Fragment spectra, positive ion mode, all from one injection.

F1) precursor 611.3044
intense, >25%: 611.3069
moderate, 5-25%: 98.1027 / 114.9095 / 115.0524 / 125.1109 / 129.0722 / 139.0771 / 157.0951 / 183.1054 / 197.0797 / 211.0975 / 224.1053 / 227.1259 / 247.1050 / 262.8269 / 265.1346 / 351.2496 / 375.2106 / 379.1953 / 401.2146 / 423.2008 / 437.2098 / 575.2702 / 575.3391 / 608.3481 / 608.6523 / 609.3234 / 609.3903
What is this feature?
The ion is C29H48NaO12+. This scan alone may not settle the call. It comes off at 5.0 min.

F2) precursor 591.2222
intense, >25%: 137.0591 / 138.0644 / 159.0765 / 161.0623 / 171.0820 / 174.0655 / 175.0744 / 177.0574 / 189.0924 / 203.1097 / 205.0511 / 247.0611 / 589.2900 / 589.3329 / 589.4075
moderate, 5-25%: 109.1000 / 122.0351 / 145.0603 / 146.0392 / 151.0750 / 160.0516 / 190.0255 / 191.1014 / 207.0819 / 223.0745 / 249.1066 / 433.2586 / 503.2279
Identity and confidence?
Tentative composition C31H36NaO10+. This scan alone may not settle the call. It comes off at 5.1 min.

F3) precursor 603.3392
intense, >25%: 125.0949 / 153.0912 [C9H13O2+] / 171.1012 [C9H15O3+] / 227.1273 [C12H19O4+] / 245.1393 [C12H21O5+] / 397.2196 [C21H33O7+] / 415.2331 [C21H35O8+ loss of C9H16O4] / 416.2361
moderate, 5-25%: 72.9422 / 97.0993 / 107.0849 [C8H11+] / 119.0820 / 123.0796 [C8H11O+] / 177.1059 / 189.1100 / 228.1345 / 239.0689 [C15H11O3+] / 317.1684 / 365.1417 [C15H25O10+] / 379.2129 [C21H31O6+] / 391.2036 / 398.2271 / 433.2528 / 549.3083 [C30H45O9+ loss of 3 H2O] / 567.3124 [C30H47O10+ loss of 2 H2O] / 585.3299 [C30H49O11+ loss of H2O] / 600.3063 / 601.3698
What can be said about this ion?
Tentative composition C30H51O12+. It comes off at 5.1 min.

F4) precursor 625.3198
intense, >25%: 211.0936 [C9H16NaO4+] / 437.2160 / 625.3178 [C30H50NaO12+ (precursor)]
moderate, 5-25%: 125.0951 [C8H13O+] / 171.1041 / 212.0900 / 227.1293 / 249.1501 / 438.2204 / 623.3322
faint, <5%: 93.0311 [C4H6NaO+] / 107.0868 / 123.0465 / 157.1005 [C12H13+] / 177.1073 / 207.0357 / 209.0808 [C11H13O4+] / 211.1370 / 223.0732 / 231.0977 [C12H16NaO3+] / 242.1502 / 275.1306 / 279.2292 [C16H32NaO2+] / 381.2459 [C18H37O8+] / 413.2395 [C18H37O10+] / 415.2334 [C21H35O8+] / 483.2153 / 623.3439
What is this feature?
Tentative composition C30H50NaO12+. This scan alone may not settle the call. Estimated probability 0.80. It comes off at 5.1 min.

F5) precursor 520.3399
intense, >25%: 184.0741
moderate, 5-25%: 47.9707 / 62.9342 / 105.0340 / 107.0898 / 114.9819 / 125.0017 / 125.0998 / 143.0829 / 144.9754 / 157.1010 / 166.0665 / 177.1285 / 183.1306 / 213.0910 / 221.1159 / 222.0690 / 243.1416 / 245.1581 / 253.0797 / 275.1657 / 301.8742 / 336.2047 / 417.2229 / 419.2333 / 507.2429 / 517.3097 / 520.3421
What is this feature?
Tentative composition C26H51NO7P+. It comes off at 5.4 min.

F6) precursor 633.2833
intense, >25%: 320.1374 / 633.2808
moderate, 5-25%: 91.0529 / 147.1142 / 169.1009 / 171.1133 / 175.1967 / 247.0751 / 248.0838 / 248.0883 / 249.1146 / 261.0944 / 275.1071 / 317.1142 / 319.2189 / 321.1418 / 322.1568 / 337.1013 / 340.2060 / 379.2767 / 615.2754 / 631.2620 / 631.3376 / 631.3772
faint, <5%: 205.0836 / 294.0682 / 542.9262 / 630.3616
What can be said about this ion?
Neutral losses: H2O to 615.2754. Fragments with one fitting formula: 169.1009 C13H13+. It comes off at 5.5 min.

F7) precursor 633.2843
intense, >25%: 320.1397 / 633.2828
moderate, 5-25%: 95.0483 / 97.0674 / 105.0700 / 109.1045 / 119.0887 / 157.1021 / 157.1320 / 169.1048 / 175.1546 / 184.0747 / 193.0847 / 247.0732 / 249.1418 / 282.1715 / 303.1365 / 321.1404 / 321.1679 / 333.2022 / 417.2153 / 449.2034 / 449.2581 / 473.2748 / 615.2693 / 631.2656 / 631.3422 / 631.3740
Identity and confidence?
Fragments with one fitting formula: 157.1021 C12H13+, 105.0700 C8H9+. It comes off at 5.5 min.

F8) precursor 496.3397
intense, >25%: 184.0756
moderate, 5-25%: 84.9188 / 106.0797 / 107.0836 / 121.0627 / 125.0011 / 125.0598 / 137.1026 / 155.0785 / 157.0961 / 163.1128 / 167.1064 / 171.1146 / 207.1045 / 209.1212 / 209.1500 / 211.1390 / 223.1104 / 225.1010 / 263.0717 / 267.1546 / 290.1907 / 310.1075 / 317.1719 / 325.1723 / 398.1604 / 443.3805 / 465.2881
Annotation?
Tentative composition C24H51NO7P+. It comes off at 5.5 min.

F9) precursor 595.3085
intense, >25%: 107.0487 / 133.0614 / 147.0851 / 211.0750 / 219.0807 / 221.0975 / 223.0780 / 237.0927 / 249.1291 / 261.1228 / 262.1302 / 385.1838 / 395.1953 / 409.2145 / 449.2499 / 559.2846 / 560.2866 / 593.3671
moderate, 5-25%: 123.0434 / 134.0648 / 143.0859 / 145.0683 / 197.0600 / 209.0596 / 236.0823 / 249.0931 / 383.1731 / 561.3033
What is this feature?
Neutral losses: 2 H2O to 559.2846, C6H10O4 to 449.2499. Fragments with one fitting formula: 143.0859 C11H11+. It comes off at 5.6 min.

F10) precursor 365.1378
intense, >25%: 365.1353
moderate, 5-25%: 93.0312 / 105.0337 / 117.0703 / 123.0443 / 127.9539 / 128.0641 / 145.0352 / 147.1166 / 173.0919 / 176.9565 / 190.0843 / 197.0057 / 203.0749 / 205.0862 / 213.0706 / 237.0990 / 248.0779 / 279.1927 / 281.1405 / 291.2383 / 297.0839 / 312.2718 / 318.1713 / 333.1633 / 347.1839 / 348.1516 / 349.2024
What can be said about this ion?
Tentative composition C20H22NaO5+. This ion alone may not settle the call. It comes off at 5.8 min.

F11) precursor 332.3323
intense, >25%: 91.0550 [C7H7+] / 240.2691 [C16H34N+ loss of C7H8] / 332.3327 [C23H42N+ (precursor)]
moderate, 5-25%: 241.2707 / 247.1395
faint, <5%: 75.9949 / 159.0798 / 159.1174 [C12H15+ loss of C11H27N] / 188.1375 / 242.2806
Which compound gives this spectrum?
[M]+ of C23H42N; a weak lead is Benzyl-dimethyl-tetradecylammonium, CCCCCCCCCCCCCC[N+](C)(C)Cc1ccccc1 or something close to it. Class: Benzene and substituted derivatives. This scan alone may not settle the call. Estimated probability 0.55. It comes off at 5.8 min.
Chance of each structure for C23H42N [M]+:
  55% Benzyl-dimethyl-tetradecylammonium, CCCCCCCCCCCCCC[N+](C)(C)Cc1ccccc1
  5% benzyl-dodecyl-methyl-propylazanium, CCCCCCCCCCCC[N+](C)(CCC)Cc1ccccc1
  40% none of these

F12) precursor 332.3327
intense, >25%: 91.0544 [C7H7+] / 240.2692 [C16H34N+ loss of C7H8] / 332.3309 [C23H42N+ (precursor)]
moderate, 5-25%: 241.2725
faint, <5%: 92.0575
Best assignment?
[M]+ of C23H42N; a weak lead is Benzyl-dimethyl-tetradecylammonium, CCCCCCCCCCCCCC[N+](C)(C)Cc1ccccc1 or something close to it. Class: Benzene and substituted derivatives. This scan alone may not settle the call. Estimated probability 0.56. It comes off at 5.8 min.
Chance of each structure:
  56% Benzyl-dimethyl-tetradecylammonium, CCCCCCCCCCCCCC[N+](C)(C)Cc1ccccc1 as [M]+
  4% N-benzylhexadecan-1-amine, CCCCCCCCCCCCCCCCNCc1ccccc1 as [M+H]+
  40% none of these

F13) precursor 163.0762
intense, >25%: 105.0333 [C7H5O+ loss of C3H6O]
moderate, 5-25%: 76.9269 / 77.8909 / 80.0788 / 89.9179 / 104.9420 / 106.0371 / 115.0544 [C9H7+ loss of CH4O2]
Identity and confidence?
The ion is C10H11O2+. This scan alone may not settle the call. Estimated probability 0.93. It comes off at 5.9 min.
Chance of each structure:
  14% Benzoylacetone, CC(=O)CC(=O)c1ccccc1 as [M+H]+
  4% Allyl benzoate, C=CCOC(=O)c1ccccc1 as [M+H]+
  3% 3-hydroxypropyl benzoate, O=C(OCCCO)c1ccccc1 as [M+H-H2O]+
  79% none of these

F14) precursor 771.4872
intense, >25%: 771.4865 [C39H72NaO13+ (precursor)]
moderate, 5-25%: 685.3763 [C33H58NaO13+ loss of C6H14]
faint, <5%: 127.0353 / 142.0613 / 155.0698 [C8H11O3+] / 171.0630 [C6H12NaO4+] / 183.0977 / 199.0958 [C10H15O4+] / 200.1003 / 214.1178 / 215.0904 [C10H15O5+] / 243.1200 [C10H20NaO5+] / 257.1319 [C20H17+] / 259.1167 / 271.1505 [C12H24NaO5+] / 287.1471 / 331.1722 [C14H28NaO7+] / 347.1671 [C14H28NaO8+] / 391.1936 / 419.2223 / 435.2151 / 479.2394 / 507.2739 / 523.2722 / 645.3379 / 686.3749 / 687.3860 / 699.3800
What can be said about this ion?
Tentative composition C39H72NaO13+. Estimated probability 0.60. It comes off at 6.0 min.
Chance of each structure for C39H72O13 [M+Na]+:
  20% CCCCCCCCCc1ccc(OCCOCCOCCOCCOCCOCCOCCOCCOCCOCCOCCOCCO)cc1
  80% none of these

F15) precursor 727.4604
intense, >25%: 727.4607 [C37H68NaO12+ (precursor)]
moderate, 5-25%: 641.3503 [C31H54NaO12+ loss of C6H14]
faint, <5%: 155.0701 [C8H11O3+] / 156.0776 / 171.0636 [C6H12NaO4+] / 199.0947 [C8H16NaO4+] / 215.0890 [C8H16NaO5+] / 216.0930 [C17H12+•] / 227.1250 [C10H20NaO4+] / 243.1220 [C12H19O5+] / 246.1078 / 259.1147 [C10H20NaO6+] / 262.1015 / 271.1515 [C12H24NaO5+] / 287.1511 / 303.1444 [C14H23O7+] / 315.1812 [C16H27O6+] / 331.1739 / 347.1674 [C14H28NaO8+] / 375.1979 [C16H32NaO8+] / 383.2049 / 391.1917 / 436.2272 / 463.2506 / 479.2478 / 642.3552 / 655.3757 / 725.4447
What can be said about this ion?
Tentative composition C37H68NaO12+. Estimated probability 0.58. It comes off at 6.0 min.
Chance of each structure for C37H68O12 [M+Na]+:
  29% CCCCCCCCCc1ccc(OCCOCCOCCOCCOCCOCCOCCOCCOCCOCCOCCO)cc1
  71% none of these

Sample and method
Organism listed for the study: Homo sapiens
MS platform: maXis
Preparation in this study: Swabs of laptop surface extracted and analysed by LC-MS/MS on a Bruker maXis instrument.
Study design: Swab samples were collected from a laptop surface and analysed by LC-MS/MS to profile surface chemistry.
Material: laptop surface swab
Setting: laptop surface
Title: laptop v3
